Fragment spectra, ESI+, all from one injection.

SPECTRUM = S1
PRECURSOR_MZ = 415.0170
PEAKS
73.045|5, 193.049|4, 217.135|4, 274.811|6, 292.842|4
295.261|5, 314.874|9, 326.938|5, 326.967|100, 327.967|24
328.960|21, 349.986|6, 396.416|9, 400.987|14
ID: Reads as inorganic or metal-containing ion. Retention time: 322 s.

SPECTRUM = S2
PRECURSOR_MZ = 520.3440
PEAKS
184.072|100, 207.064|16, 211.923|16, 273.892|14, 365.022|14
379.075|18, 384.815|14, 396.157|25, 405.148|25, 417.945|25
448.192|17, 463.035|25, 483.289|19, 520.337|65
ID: Unknown. Retention time: 298 s.

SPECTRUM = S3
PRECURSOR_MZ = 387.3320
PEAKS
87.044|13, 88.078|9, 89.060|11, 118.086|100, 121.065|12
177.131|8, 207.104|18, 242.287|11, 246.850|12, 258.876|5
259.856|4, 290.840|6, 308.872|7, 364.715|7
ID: By mass alone: 121.065 C8H9O+, 118.086 C5H12NO2+, 89.060 C4H9O2+, 87.044 C4H7O2+. Retention time: 301 s.

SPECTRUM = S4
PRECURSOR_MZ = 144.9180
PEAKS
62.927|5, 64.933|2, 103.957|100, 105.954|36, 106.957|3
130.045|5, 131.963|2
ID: Reads as inorganic or metal-containing ion. Retention time: 312 s.

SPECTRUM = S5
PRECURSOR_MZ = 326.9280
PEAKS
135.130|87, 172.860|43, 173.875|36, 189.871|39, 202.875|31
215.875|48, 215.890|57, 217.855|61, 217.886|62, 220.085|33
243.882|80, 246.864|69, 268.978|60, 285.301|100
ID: Reads as inorganic or metal-containing ion. Retention time: 325 s.

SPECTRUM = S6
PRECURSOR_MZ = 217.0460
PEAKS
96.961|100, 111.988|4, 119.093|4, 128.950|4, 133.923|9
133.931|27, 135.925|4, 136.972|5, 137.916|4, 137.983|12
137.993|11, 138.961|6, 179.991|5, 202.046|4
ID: Reads as inorganic or metal-containing ion. Retention time: 317 s.

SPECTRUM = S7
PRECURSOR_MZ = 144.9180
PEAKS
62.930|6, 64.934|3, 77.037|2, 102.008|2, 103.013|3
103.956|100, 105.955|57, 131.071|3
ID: Reads as inorganic or metal-containing ion. Retention time: 313 s.

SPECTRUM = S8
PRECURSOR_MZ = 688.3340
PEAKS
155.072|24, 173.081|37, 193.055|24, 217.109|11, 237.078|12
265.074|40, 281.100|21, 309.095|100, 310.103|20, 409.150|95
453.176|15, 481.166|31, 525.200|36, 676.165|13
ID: Unknown. Retention time: 302 s.

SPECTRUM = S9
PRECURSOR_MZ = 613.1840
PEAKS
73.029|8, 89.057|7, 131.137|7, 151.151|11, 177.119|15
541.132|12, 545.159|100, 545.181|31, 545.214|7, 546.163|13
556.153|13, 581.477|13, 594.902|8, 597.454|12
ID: By mass alone: 73.029 C3H5O2+. Retention time: 318 s.

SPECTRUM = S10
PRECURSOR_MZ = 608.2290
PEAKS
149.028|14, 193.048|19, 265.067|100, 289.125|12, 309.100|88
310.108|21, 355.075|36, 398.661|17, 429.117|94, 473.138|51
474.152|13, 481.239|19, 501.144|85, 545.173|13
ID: Tentative formulas, best first: C28H38N3O10S+ (score 0.08, explains 87%). Retention time: 319 s.

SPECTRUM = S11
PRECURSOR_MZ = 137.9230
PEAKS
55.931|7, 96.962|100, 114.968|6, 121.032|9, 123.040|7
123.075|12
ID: Reads as inorganic or metal-containing ion. Retention time: 306 s.

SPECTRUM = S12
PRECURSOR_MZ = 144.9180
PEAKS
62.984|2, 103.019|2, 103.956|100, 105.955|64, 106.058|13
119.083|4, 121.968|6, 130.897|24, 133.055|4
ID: Reads as inorganic or metal-containing ion. Retention time: 312 s.

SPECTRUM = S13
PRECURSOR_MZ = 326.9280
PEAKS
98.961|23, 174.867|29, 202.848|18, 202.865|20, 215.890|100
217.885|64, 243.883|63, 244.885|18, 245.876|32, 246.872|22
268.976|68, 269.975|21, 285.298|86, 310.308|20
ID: Reads as inorganic or metal-containing ion. Retention time: 328 s.

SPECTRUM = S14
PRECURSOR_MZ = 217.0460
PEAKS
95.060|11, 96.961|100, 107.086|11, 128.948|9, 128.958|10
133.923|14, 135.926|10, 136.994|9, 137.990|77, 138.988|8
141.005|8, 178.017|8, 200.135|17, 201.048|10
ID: No confident match or formula. Retention time: 317 s.

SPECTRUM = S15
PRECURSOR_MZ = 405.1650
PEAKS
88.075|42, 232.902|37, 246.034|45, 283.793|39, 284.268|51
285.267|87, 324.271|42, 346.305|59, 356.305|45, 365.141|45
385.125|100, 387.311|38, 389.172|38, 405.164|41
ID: By mass alone: 88.075 C4H10NO+. Retention time: 328 s.

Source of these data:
Species named by the depositors: Lecanicillium psalliotae
Mass spectrometer: Xevo TQ MS
Strain: H35
Data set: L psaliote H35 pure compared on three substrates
